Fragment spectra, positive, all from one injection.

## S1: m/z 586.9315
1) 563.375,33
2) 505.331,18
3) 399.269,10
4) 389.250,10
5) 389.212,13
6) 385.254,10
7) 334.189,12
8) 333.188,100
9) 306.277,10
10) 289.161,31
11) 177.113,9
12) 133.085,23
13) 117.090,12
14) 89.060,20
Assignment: By mass alone: 89.060 C4H9O2+. Often a marker: 89.060 (polyethylene glycol unit); isomers are possible. Observed at 9.8 min.

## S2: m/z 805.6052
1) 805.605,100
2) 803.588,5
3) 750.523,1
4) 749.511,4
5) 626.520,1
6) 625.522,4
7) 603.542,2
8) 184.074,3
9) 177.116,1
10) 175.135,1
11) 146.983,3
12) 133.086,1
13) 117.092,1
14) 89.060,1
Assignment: By mass alone: 89.060 C4H9O2+. Often a marker: 89.060 (polyethylene glycol unit); isomers are possible. Observed at 9.5 min.

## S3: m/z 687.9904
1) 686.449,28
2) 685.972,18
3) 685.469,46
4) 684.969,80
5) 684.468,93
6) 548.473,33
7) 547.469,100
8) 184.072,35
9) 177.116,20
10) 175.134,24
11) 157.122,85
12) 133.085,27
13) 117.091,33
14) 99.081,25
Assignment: Unknown. Observed at 9.9 min.

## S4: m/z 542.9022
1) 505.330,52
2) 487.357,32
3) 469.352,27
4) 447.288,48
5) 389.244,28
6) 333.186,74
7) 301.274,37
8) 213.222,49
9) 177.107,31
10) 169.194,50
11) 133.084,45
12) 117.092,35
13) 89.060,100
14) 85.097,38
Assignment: By mass alone: 169.194 C12H25+, 117.092 C6H13O2+, 89.060 C4H9O2+. Often a marker: 89.060 (polyethylene glycol unit); isomers are possible. Observed at 9.9 min.

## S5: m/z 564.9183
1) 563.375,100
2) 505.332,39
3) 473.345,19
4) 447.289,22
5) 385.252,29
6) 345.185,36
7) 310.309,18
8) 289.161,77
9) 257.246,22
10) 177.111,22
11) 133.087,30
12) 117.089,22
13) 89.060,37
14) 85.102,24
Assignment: By mass alone: 89.060 C4H9O2+, 85.102 C6H13+. Often a marker: 89.060 (polyethylene glycol unit); isomers are possible. Observed at 9.8 min.

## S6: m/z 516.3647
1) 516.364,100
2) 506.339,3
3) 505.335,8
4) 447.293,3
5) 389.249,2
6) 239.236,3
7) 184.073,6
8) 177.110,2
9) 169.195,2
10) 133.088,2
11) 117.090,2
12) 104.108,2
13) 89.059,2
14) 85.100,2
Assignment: By mass alone: 169.195 C12H25+, 104.108 C5H14NO+, 89.059 C4H9O2+, 85.100 C6H13+. Often a marker: 104.108 (choline), 89.059 (polyethylene glycol unit); isomers are possible. Observed at 9.7 min.

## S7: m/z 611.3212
1) 611.322,100 precursor
2) 609.365,16
3) 537.342,3 C30H49O8+ loss of H3KO2
4) 473.289,3
5) 343.323,10 C21H43O3+
6) 337.276,4 C21H37O3+
7) 286.286,4
8) 285.281,13 C18H37O2+
9) 197.229,5
10) 147.102,3 C7H15O3+
11) 131.107,6 C7H15O2+
12) 89.060,16 C4H9O2+
13) 85.101,6 C6H13+
14) 71.088,5
Assignment: Tentative composition C30H52KO10+. Another ion of the same compound would help confirm this. Estimated probability 0.84. Observed at 9.6 min.

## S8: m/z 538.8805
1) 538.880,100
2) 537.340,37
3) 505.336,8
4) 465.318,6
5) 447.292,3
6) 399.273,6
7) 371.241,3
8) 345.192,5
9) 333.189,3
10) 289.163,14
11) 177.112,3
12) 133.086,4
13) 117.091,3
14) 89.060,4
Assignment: By mass alone: 89.060 C4H9O2+. Observed at 9.7 min.

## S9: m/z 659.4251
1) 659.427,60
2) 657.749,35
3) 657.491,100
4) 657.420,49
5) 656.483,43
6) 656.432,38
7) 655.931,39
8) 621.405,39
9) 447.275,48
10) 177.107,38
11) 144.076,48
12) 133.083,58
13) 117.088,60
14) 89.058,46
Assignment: By mass alone: 144.076 C5H10N3O2+, 89.058 C4H9O2+. Often a marker: 89.058 (polyethylene glycol unit); isomers are possible. Observed at 10.5 min.

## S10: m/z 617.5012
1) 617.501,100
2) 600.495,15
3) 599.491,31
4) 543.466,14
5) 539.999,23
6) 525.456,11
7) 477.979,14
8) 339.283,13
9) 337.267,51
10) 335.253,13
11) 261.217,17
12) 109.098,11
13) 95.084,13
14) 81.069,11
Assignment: Losses from the precursor: H2O to 599.491. Observed at 10.4 min.

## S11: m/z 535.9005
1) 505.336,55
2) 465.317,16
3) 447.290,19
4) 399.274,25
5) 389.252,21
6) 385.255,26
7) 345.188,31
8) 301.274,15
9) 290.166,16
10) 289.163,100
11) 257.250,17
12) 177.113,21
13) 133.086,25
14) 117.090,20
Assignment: Unknown. Observed at 9.6 min.

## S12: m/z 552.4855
1) 550.629,56
2) 535.458,34 C30H63O7+ loss of NH3
3) 389.216,12
4) 333.190,31
5) 283.177,51 C12H27O7+
6) 267.270,47 C18H35O+
7) 195.124,11 C8H19O5+
8) 178.117,11
9) 177.112,53
10) 133.087,100
11) 113.133,13 C8H17+
12) 107.071,12 C4H11O3+
13) 89.060,96
14) 85.101,17 C6H13+
Assignment: Tentatively CCCCCCCCCCCCCCCCCCOCCOCCOCCOCCOCCOCCO or a related isomer (C30H62O7, [M+NH4]+). Estimated probability 0.51. Observed at 9.5 min.
Ranked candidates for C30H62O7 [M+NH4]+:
  0.38 CCCCCCCCCCCCCCCCCCOCCOCCOCCOCCOCCOCCO
  0.62 none of these

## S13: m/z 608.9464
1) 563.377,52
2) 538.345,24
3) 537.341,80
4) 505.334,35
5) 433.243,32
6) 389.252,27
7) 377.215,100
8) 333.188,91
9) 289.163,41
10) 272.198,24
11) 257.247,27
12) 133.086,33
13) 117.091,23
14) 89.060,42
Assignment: By mass alone: 89.060 C4H9O2+. Often a marker: 89.060 (polyethylene glycol unit); isomers are possible. Observed at 9.7 min.

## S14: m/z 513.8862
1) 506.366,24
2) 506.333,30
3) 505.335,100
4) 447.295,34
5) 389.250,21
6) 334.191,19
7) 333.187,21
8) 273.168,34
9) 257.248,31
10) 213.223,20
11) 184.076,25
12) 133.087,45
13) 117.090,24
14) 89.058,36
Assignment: By mass alone: 89.058 C4H9O2+. Often a marker: 89.058 (polyethylene glycol unit); isomers are possible. Observed at 9.7 min.

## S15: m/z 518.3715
1) 451.306,21 C26H43O6+ loss of CH9NO2
2) 268.274,22
3) 267.270,100 C18H35O+
4) 249.259,7 C18H33+
5) 145.051,13 C6H9O4+
6) 137.133,7 C10H17+
7) 123.118,9 C9H15+
8) 111.117,5 C8H15+
9) 109.102,13 C8H13+
10) 97.102,7 C7H13+
11) 95.086,15 C7H11+
12) 89.060,6
13) 85.102,9 C6H13+
14) 81.071,5 C6H9+
Assignment: C27H52NO8+; most likely C27H48O8 as [M+NH4]+. No structure assigned. Another ion of the same compound would help confirm this. Estimated probability 0.70. Observed at 9.5 min.

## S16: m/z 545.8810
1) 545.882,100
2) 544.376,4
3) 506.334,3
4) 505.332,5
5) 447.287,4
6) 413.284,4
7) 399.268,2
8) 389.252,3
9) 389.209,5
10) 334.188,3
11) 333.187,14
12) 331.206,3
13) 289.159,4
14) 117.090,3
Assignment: Not annotated. Observed at 10.0 min.

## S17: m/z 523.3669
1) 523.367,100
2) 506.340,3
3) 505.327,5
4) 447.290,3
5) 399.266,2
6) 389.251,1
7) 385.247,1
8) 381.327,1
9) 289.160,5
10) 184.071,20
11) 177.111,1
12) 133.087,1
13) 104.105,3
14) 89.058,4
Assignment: Losses from the precursor: NH3 to 506.340. Ranked ion formulas (unconfirmed): C31H47N4O3+, score 0.11. Observed at 10.0 min.

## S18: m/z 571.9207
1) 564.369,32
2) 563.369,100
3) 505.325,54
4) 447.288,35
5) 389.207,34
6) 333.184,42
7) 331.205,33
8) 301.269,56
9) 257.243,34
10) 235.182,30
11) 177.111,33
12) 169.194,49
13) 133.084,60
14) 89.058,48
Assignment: By mass alone: 169.194 C12H25+. Observed at 10.1 min.

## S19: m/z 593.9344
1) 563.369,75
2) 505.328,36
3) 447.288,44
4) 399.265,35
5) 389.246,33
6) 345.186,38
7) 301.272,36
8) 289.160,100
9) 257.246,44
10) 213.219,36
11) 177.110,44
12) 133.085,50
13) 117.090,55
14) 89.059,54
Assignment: By mass alone: 89.059 C4H9O2+. Often a marker: 89.059 (polyethylene glycol unit); isomers are possible. Observed at 10.0 min.

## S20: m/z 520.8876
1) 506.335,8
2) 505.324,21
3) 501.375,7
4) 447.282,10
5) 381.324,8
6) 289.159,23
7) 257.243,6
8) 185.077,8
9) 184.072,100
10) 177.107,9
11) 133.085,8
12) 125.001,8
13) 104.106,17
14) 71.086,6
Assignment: By mass alone: 104.106 C5H14NO+, 71.086 C5H11+. Often a marker: 104.106 (choline); isomers are possible. Observed at 10.0 min.

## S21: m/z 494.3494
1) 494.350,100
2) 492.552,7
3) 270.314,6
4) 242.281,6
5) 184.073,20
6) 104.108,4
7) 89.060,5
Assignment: By mass alone: 104.108 C5H14NO+, 89.060 C4H9O2+. Often a marker: 104.108 (choline), 89.060 (polyethylene glycol unit); isomers are possible. Observed at 9.8 min.

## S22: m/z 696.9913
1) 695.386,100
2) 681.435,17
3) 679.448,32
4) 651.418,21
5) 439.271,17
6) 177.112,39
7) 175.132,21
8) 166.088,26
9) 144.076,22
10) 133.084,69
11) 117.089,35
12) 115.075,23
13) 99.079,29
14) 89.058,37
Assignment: By mass alone: 144.076 C5H10N3O2+, 89.058 C4H9O2+. Often a marker: 89.058 (polyethylene glycol unit); isomers are possible. Observed at 10.2 min.

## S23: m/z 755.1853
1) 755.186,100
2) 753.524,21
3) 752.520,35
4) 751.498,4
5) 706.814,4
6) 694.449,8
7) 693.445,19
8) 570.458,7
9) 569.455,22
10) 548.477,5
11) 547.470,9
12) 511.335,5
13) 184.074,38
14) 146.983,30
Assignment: Unknown. Observed at 12.1 min.

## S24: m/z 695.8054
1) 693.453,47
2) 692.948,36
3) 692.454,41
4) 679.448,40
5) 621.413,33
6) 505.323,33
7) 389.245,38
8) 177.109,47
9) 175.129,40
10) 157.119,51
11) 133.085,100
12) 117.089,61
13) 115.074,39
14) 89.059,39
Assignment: By mass alone: 89.059 C4H9O2+. Often a marker: 89.059 (polyethylene glycol unit); isomers are possible. Observed at 10.2 min.

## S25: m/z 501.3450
1) 377.213,8
2) 268.273,15
3) 267.270,100 C18H35O+
4) 249.258,10 C18H33+
5) 145.051,16 C6H9O4+
6) 123.119,8
7) 111.114,7
8) 109.101,18 C8H13+
9) 97.101,9 C7H13+
10) 95.085,22 C7H11+
11) 89.059,12
12) 85.102,16 C6H13+
13) 81.070,8 C6H9+
14) 71.087,7 C5H11+
Assignment: Tentative composition C27H49O8+. Estimated probability 0.56. Observed at 9.5 min.
Ranked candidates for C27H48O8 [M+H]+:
  0.13 CC(C)CCCCCCCCCCCCCCC(=O)OC(C)C(=O)OC(C)C(=O)OC(C)C(=O)O
  0.12 CCCCCCCCCCCCCCCCCC(=O)OC(C)C(=O)OC(C)C(=O)OC(C)C(=O)O
  0.75 none of these

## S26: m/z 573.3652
1) 571.456,8
2) 339.291,5 C21H39O3+
3) 268.273,17
4) 267.269,100 C18H35O+
5) 249.258,7 C18H33+
6) 217.072,10 C9H13O6+
7) 145.050,26 C6H9O4+
8) 137.133,6 C10H17+
9) 123.117,6 C9H15+
10) 111.116,4 C8H15+
11) 109.102,9 C8H13+
12) 97.101,5 C7H13+
13) 95.085,9 C7H11+
14) 85.102,7 C6H13+
Assignment: Tentatively CC(C)CCCCCCCCCCCCCCC(=O)OC(C)C(=O)OC(C)C(=O)OC(C)C(=O)OC(C)C(=O)O or a related isomer (C30H52O10, [M+H]+). Likely class: Carboxylic acids and derivatives. Estimated probability 0.52. Observed at 9.6 min.
Ranked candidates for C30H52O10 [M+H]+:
  0.27 CC(C)CCCCCCCCCCCCCCC(=O)OC(C)C(=O)OC(C)C(=O)OC(C)C(=O)OC(C)C(=O)O
  0.19 CCCCCCCCCCCCCCCCCC(=O)OC(C)C(=O)OC(C)C(=O)OC(C)C(=O)OC(C)C(=O)O
  0.54 none of these

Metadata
Source given for the study: food metagenome
Mass spectrometer: maXis
Preparation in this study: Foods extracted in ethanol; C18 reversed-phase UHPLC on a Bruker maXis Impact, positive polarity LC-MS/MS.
Sample: extract: ethanol; dose: 1x dilution; material: food; method: C18 RP-UHPLC, positive mode, maXis Impact
Data set: FOOD Project - Plate 1
Accession: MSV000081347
